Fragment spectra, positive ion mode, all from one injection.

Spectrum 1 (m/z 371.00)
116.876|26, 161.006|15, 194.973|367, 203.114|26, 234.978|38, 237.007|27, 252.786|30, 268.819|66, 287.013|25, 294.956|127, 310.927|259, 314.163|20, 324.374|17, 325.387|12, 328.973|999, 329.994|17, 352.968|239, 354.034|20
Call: Reads as inorganic or metal-containing ion. RT 3107 s.

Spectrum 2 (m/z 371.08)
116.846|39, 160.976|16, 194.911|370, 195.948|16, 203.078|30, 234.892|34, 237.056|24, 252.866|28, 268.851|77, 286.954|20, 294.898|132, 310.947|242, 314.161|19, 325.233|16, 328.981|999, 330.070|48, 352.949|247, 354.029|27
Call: Reads as inorganic or metal-containing ion. RT 3118 s.

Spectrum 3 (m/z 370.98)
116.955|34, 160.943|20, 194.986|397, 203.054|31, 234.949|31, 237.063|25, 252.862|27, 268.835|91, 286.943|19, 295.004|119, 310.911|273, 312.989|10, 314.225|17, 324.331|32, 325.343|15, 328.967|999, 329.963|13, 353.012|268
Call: Reads as inorganic or metal-containing ion. RT 3137 s.

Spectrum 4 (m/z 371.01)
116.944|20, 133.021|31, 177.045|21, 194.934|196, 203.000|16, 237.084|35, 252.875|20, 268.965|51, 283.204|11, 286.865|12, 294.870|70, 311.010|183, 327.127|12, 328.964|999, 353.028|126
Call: Reads as inorganic or metal-containing ion. RT 3122 s.

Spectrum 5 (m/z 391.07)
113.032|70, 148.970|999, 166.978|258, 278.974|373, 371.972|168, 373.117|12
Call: Reads as inorganic or metal-containing ion. RT 3116 s.

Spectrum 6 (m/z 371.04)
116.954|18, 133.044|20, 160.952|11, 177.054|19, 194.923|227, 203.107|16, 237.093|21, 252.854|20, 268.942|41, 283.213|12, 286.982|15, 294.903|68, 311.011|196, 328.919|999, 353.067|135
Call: Reads as inorganic or metal-containing ion. RT 3117 s.

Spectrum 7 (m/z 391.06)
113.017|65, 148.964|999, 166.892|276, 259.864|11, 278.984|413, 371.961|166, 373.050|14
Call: Reads as inorganic or metal-containing ion. RT 3121 s.

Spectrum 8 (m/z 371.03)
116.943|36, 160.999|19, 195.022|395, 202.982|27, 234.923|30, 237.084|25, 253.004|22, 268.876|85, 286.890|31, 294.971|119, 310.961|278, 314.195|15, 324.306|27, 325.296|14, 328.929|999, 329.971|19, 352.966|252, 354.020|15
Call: Reads as inorganic or metal-containing ion. RT 3113 s.

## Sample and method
Study organism: Uncultured marine microbial community
Acquired on: LTQ
Setting: water column depth 140 m
Method: positive ionization, LTQ
Material: marine particulate organic matter
Extract: intact polar lipids
Dataset: Intact Polar Lipids from Marine Particulate Org Surface
